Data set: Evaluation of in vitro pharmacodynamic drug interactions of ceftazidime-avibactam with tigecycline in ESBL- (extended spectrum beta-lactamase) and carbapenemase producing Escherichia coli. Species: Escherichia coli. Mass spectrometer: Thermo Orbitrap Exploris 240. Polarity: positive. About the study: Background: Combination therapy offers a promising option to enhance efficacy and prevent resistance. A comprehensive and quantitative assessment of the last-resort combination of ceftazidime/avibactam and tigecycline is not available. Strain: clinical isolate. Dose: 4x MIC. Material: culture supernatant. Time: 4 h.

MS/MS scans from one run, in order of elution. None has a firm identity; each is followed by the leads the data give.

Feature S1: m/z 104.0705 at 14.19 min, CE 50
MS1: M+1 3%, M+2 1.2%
56.0494 999 C3H6N+
57.0335 55 C3H5O+
58.0651 66 C3H8N+
61.0106 535
74.0600 47 C3H8NO+
87.0441 65 C4H7O2+
104.0708 77 precursor
What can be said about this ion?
Ion C4H10NO2+, likely [M+H]+ of C4H9NO2; structure open. Estimated probability 0.86.
Ranked candidates for C4H9NO2 [M+H]+: (3-aminooxetan-3-yl)methanol, NC1(CO)COC1 0.11; other 0.89

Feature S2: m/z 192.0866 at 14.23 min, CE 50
57.0335 755 C3H5O+
58.8905 344
84.0812 375 C5H10N+
88.0394 619 C3H6NO2+
110.0713 680
121.8461 340
146.0811 999 C6H12NO3+
Identity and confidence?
Ion C7H14NO5+, likely [M+H]+ of C7H13NO5; structure open. Class: Carboxylic acids and derivatives. Estimated probability 0.84.
Ranked candidates for C7H13NO5 [M+H]+: CC(CO)NC(CC(=O)O)C(=O)O 0.13; CC(NC(C(=O)O)C(C)O)C(=O)O 0.11; other 0.76

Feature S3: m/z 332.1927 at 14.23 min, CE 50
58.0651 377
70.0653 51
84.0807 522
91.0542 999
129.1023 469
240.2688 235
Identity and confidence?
Formula candidates: C13H26N5O5+, score 0.87. If right, neutral C13H25N5O5, [M+H]+. If C13H26N5O5+: assigned ions: 129.1023 C6H13N2O+, 91.0542 C7H7+, 84.0807 C5H10N+, 70.0653 C4H8N+, 58.0651 C3H8N+. The spectrum may be mixed.
